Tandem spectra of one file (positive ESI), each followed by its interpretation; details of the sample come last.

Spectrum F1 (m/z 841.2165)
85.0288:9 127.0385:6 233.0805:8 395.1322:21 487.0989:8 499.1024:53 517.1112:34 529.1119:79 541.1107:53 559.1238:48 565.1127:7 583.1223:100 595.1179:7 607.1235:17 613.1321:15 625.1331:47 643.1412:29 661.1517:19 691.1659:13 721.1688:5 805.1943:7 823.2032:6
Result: Losses from the precursor: C6H12O6 to 661.1517, C12H20O10 to 517.1112. Fragments with one fitting formula: 85.0288 C4H5O2+. No formula scored well. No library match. tR 4.7 min.

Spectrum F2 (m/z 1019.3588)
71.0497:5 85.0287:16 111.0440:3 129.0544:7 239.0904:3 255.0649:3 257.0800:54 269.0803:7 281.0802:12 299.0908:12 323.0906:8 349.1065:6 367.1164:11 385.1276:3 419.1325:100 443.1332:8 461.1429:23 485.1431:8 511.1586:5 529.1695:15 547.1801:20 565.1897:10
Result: Fragments with one fitting formula: 85.0287 C4H5O2+, 71.0497 C4H7O+. No formula scored well. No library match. tR 4.8 min.

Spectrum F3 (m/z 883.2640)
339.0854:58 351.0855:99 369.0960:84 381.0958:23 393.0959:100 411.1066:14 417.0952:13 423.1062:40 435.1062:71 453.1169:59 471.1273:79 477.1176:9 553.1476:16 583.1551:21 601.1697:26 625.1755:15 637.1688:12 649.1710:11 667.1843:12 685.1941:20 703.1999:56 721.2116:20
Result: Losses from the precursor: C6H10O5 to 721.2116, C6H12O6 to 703.1999. No formula scored well. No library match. tR 4.9 min.

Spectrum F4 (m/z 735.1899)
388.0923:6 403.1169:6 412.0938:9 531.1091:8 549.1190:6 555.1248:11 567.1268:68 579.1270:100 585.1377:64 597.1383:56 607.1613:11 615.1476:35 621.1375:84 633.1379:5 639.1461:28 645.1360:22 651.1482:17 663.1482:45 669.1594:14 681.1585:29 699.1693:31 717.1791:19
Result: Likely formula C37H34O16 ([M+H]+, ion C37H35O16+). Estimated probability 0.78. tR 5.0 min.
Fragment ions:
m/z 717.1791 C37H33O15+ loss of H2O
m/z 699.1693 C37H31O14+ loss of 2 H2O
m/z 681.1585 C37H29O13+ loss of 3 H2O
m/z 669.1594 C36H29O13+ loss of CH6O3
m/z 663.1482 C37H27O12+ loss of H8O4
m/z 651.1482 C36H27O12+ loss of CH8O4
m/z 633.1379 C36H25O11+ loss of CH10O5
m/z 621.1375 C35H25O11+ loss of C2H10O5
m/z 615.1476 C33H27O12+ loss of C4H8O4
m/z 607.1613 C35H27O10+ loss of C2H8O6
m/z 597.1383 C33H25O11+ loss of C4H10O5
m/z 585.1377 C32H25O11+ loss of C5H10O5
m/z 567.1268 C32H23O10+ loss of C5H12O6
m/z 403.1169 C24H19O6+

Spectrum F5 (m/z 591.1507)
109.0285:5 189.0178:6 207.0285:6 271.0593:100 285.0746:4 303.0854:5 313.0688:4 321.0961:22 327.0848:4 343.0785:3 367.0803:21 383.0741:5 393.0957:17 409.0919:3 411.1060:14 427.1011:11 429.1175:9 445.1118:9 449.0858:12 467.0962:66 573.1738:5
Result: Tentative composition C31H27O12+. Estimated probability 0.58. tR 5.0 min.
Fragment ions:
m/z 467.0962 C24H19O10+ loss of C7H8O2
m/z 449.0858 C24H17O9+ loss of C7H10O3
m/z 445.1118 C22H21O10+ loss of C9H6O2
m/z 429.1175 C22H21O9+ loss of C9H6O3
m/z 427.1011 C22H19O9+ loss of C9H8O3
m/z 411.1060 C22H19O8+ loss of C9H8O4
m/z 393.0957 C22H17O7+ loss of C9H10O5
m/z 367.0803 C20H15O7+
m/z 321.0961 C16H17O7+
m/z 303.0854 C16H15O6+
m/z 271.0593 C15H11O5+
m/z 207.0285 C10H7O5+
m/z 109.0285 C6H5O2+

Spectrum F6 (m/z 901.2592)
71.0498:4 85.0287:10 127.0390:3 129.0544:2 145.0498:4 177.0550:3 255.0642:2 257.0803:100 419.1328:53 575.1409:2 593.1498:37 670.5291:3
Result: Tentative composition C42H46NO21+. What was isolated is the M+1 isotope of that ion. Estimated probability 0.52. tR 5.0 min.

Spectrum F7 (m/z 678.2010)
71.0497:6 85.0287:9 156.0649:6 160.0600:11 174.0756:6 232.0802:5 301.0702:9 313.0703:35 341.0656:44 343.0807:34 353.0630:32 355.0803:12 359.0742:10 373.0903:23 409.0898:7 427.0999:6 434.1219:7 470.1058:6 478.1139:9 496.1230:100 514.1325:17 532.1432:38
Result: Losses from the precursor: C6H10O4 to 532.1432. Fragments with one fitting formula: 85.0287 C4H5O2+, 71.0497 C4H7O+. No formula scored well. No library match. tR 5.0 min.

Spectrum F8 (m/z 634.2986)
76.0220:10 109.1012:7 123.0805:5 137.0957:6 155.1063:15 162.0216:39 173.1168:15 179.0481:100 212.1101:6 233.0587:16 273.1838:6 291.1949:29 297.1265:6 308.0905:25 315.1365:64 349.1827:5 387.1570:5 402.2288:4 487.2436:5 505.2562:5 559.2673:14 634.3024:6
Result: Tentative composition C28H48N3O11S+. Estimated probability 0.74. tR 5.1 min.
Fragment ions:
m/z 634.3024 C28H48N3O11S+ precursor
m/z 559.2673 C26H43N2O9S+ loss of C2H5NO2
m/z 487.2436 C26H35N2O7+ loss of C2H13NO4S
m/z 387.1570 C17H27N2O6S+
m/z 349.1827 C20H29O3S+
m/z 315.1365 C14H23N2O4S+
m/z 291.1949 C18H27O3+
m/z 212.1101 C11H18NOS+
m/z 173.1168 C9H17O3+
m/z 162.0216 C5H8NO3S+
m/z 155.1063 C9H15O2+
m/z 137.0957 C9H13O+
m/z 123.0805 C8H11O+
m/z 109.1012 C8H13+
m/z 76.0220 C2H6NS+

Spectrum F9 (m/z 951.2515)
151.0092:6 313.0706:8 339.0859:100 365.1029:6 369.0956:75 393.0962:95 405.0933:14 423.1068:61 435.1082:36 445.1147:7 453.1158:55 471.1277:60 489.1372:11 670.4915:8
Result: Likely formula C44H48O22 ([M+Na]+, ion C44H48NaO22+). Another ion of the same compound would help confirm this. Estimated probability 0.82. tR 5.1 min.
Fragment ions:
m/z 453.1158 C22H22NaO9+
m/z 435.1082 C24H19O8+
m/z 365.1029 C21H17O6+
m/z 313.0706 C17H13O6+

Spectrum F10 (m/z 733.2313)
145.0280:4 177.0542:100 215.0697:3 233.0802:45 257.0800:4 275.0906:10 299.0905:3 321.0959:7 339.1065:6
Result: Likely formula C33H42O17 ([M+Na]+, ion C33H42NaO17+). Another ion of the same compound would help confirm this. Estimated probability 0.86. tR 5.1 min.
Fragment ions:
m/z 233.0802 C13H13O4+
m/z 177.0542 C10H9O3+
m/z 145.0280 C9H5O2+

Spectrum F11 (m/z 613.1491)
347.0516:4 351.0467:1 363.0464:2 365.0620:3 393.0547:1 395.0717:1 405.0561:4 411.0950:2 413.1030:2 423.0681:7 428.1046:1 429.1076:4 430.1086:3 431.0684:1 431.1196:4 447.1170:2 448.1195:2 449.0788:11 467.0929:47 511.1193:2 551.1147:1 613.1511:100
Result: Tentative composition C28H30NaO14+. Another ion of the same compound would help confirm this. Estimated probability 0.82. tR 5.1 min.
Fragment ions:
m/z 613.1511 C28H30NaO14+ precursor
m/z 511.1193 C24H24NaO11+ loss of C4H6O3
m/z 467.0929 C22H20NaO10+ loss of C6H10O4
m/z 431.1196 C18H23O12+ loss of C10H7NaO2
m/z 423.0681 C20H16NaO9+ loss of C8H14O5
m/z 365.0620 C18H14NaO7+
m/z 363.0464 C18H12NaO7+
m/z 347.0516 C18H12NaO6+

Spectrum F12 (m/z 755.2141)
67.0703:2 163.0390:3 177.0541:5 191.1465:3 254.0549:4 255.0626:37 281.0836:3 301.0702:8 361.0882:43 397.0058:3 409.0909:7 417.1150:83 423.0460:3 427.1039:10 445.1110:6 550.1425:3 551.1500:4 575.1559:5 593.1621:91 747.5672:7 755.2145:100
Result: Losses from the precursor: C6H10O5 to 593.1621. Formula candidates: C32H39N2O19+ (score 0.31, explains 88%). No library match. tR 5.2 min.

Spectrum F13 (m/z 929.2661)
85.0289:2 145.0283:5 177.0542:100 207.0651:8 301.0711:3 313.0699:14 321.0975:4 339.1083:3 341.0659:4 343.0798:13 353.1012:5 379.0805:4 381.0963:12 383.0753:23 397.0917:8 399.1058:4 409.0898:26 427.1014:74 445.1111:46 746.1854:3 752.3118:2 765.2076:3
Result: Tentative composition C44H49O22+. This scan alone may not settle the call. Estimated probability 0.86. tR 5.2 min.
Fragment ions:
m/z 445.1111 C22H21O10+
m/z 427.1014 C22H19O9+
m/z 399.1058 C21H19O8+
m/z 397.0917 C21H17O8+
m/z 383.0753 C20H15O8+
m/z 381.0963 C21H17O7+
m/z 379.0805 C21H15O7+
m/z 353.1012 C20H17O6+
m/z 343.0798 C18H15O7+
m/z 313.0699 C17H13O6+
m/z 207.0651 C11H11O4+
m/z 177.0542 C10H9O3+
m/z 145.0283 C9H5O2+

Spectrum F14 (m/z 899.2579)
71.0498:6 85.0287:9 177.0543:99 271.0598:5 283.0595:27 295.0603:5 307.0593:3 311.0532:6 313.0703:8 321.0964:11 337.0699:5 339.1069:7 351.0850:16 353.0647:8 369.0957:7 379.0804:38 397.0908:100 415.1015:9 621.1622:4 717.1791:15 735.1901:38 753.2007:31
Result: Tentative composition C43H47O21+. Another ion of the same compound would help confirm this. Estimated probability 0.59. tR 5.2 min.
Fragment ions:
m/z 753.2007 C37H37O17+ loss of C6H10O4
m/z 735.1901 C37H35O16+ loss of C6H12O5
m/z 717.1791 C37H33O15+ loss of C6H14O6
m/z 621.1622 C32H29O13+
m/z 415.1015 C21H19O9+
m/z 397.0908 C21H17O8+
m/z 379.0804 C21H15O7+
m/z 369.0957 C20H17O7+
m/z 353.0647 C19H13O7+
m/z 351.0850 C20H15O6+
m/z 339.1069 C16H19O8+
m/z 337.0699 C19H13O6+
m/z 321.0964 C16H17O7+
m/z 313.0703 C17H13O6+
m/z 295.0603 C17H11O5+
m/z 283.0595 C16H11O5+
m/z 271.0598 C15H11O5+
m/z 177.0543 C10H9O3+
m/z 85.0287 C4H5O2+
m/z 71.0498 C4H7O+

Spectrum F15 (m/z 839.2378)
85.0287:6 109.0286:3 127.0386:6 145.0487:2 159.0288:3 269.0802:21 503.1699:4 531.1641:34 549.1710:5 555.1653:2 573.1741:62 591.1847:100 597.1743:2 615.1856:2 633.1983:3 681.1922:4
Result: Likely formula C39H44O19 ([M+Na]+, ion C39H44NaO19+). Another ion of the same compound would help confirm this. Estimated probability 0.74. tR 5.2 min.
Fragment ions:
m/z 549.1710 C28H30NaO10+
m/z 269.0802 C16H13O4+
m/z 127.0386 C6H7O3+
m/z 85.0287 C4H5O2+

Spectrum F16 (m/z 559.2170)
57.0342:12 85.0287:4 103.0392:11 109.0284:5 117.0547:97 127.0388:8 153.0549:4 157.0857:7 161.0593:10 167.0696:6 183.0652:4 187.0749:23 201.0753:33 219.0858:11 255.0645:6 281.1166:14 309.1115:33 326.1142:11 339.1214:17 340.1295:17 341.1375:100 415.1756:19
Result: Tentative composition C29H35O11+. Estimated probability 0.78. tR 5.3 min.
Fragment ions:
m/z 415.1756 C23H27O7+ loss of C6H8O4
m/z 341.1375 C20H21O5+
m/z 340.1295 C20H20O5+•
m/z 339.1214 C20H19O5+
m/z 326.1142 C19H18O5+•
m/z 309.1115 C19H17O4+
m/z 281.1166 C18H17O3+
m/z 255.0645 C15H11O4+
m/z 219.0858 C9H15O6+
m/z 201.0753 C9H13O5+
m/z 187.0749 C12H11O2+
m/z 183.0652 C9H11O4+
m/z 167.0696 C9H11O3+
m/z 161.0593 C10H9O2+
m/z 157.0857 C8H13O3+
m/z 127.0388 C6H7O3+
m/z 117.0547 C5H9O3+
m/z 109.0284 C6H5O2+
m/z 103.0392 C4H7O3+
m/z 57.0342 C3H5O+

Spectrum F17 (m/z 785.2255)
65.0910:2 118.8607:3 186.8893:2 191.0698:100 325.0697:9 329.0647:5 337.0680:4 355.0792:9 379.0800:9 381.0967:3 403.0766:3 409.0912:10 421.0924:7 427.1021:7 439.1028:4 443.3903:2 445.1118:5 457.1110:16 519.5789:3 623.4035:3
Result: Tentative composition C38H41O18+. This scan alone may not settle the call. Estimated probability 0.62. tR 5.3 min.
Fragment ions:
m/z 457.1110 C23H21O10+
m/z 445.1118 C22H21O10+
m/z 439.1028 C23H19O9+
m/z 427.1021 C22H19O9+
m/z 421.0924 C23H17O8+
m/z 409.0912 C22H17O8+
m/z 379.0800 C21H15O7+
m/z 329.0647 C17H13O7+
m/z 325.0697 C18H13O6+
m/z 191.0698 C11H11O3+

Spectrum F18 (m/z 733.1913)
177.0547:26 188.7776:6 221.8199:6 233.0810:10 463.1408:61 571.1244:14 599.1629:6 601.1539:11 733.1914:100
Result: Formula candidates: C32H38NaO18+ (score 0.15, explains 84%). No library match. tR 5.3 min.

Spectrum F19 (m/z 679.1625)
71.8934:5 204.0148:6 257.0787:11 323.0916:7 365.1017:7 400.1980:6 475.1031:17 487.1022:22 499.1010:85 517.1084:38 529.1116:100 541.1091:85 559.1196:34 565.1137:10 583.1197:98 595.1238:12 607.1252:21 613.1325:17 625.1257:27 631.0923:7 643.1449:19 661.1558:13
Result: Tentative composition C32H32NaO15+. Estimated probability 0.83. tR 5.3 min.
Fragment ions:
m/z 661.1558 C32H30NaO14+ loss of H2O
m/z 559.1196 C28H24NaO11+ loss of C4H8O4
m/z 541.1091 C28H22NaO10+ loss of C4H10O5
m/z 517.1084 C26H22NaO10+ loss of C6H10O5
m/z 499.1010 C26H20NaO9+ loss of C6H12O6
m/z 475.1031 C26H19O9+
m/z 323.0916 C19H15O5+
m/z 257.0787 C13H14NaO4+

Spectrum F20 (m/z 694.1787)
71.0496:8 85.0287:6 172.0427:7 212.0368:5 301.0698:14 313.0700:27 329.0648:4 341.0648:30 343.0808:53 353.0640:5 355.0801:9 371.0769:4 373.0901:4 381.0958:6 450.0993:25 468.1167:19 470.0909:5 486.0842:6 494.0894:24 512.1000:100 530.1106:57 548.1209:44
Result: Likely formula C31H35NO15S ([M+H]+, ion C31H36NO15S+). Estimated probability 0.77. tR 5.4 min.
Fragment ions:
m/z 494.0894 C22H22O11S+•
m/z 486.0842 C23H20NO9S+
m/z 470.0909 C23H20NO8S+
m/z 468.1167 C17H26NO12S+
m/z 450.0993 C24H20NO6S+
m/z 371.0769 C19H15O8+
m/z 353.0640 C23H13O2S+
m/z 212.0368 C9H10NO3S+
m/z 172.0427 C7H10NO2S+
m/z 85.0287 C4H5O2+
m/z 71.0496 C4H7O+

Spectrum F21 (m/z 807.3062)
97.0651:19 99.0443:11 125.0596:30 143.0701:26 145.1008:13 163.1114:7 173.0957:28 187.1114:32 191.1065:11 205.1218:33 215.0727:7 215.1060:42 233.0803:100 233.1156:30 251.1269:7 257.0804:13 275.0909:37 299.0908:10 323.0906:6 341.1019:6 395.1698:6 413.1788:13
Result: Tentative composition C39H51O18+. Another ion of the same compound would help confirm this. Estimated probability 0.63. tR 5.4 min.
Fragment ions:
m/z 395.1698 C20H27O8+
m/z 341.1019 C19H17O6+
m/z 323.0906 C19H15O5+
m/z 299.0908 C17H15O5+
m/z 275.0909 C15H15O5+
m/z 257.0804 C15H13O4+
m/z 251.1269 C14H19O4+
m/z 233.0803 C13H13O4+
m/z 215.1060 C14H15O2+
m/z 205.1218 C13H17O2+
m/z 191.1065 C12H15O2+
m/z 187.1114 C13H15O+
m/z 173.0957 C12H13O+
m/z 163.1114 C11H15O+
m/z 145.1008 C11H13+
m/z 143.0701 C7H11O3+
m/z 125.0596 C7H9O2+
m/z 99.0443 C5H7O2+
m/z 97.0651 C6H9O+

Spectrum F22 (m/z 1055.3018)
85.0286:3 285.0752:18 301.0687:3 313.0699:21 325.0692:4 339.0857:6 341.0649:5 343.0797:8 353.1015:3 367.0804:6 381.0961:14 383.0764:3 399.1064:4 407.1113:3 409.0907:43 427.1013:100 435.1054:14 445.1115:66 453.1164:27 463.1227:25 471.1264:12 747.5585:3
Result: Tentative composition C50H55O25+. Another ion of the same compound would help confirm this. Estimated probability 0.72. tR 5.4 min.
Fragment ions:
m/z 463.1227 C22H23O11+
m/z 453.1164 C24H21O9+
m/z 445.1115 C22H21O10+
m/z 427.1013 C22H19O9+
m/z 409.0907 C22H17O8+
m/z 399.1064 C21H19O8+
m/z 381.0961 C21H17O7+
m/z 367.0804 C20H15O7+
m/z 341.0649 C18H13O7+
m/z 339.0857 C19H15O6+
m/z 313.0699 C17H13O6+
m/z 285.0752 C16H13O5+

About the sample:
Sample origin: Senna alexandrina
Mass spectrometer: Orbitrap Fusion
Run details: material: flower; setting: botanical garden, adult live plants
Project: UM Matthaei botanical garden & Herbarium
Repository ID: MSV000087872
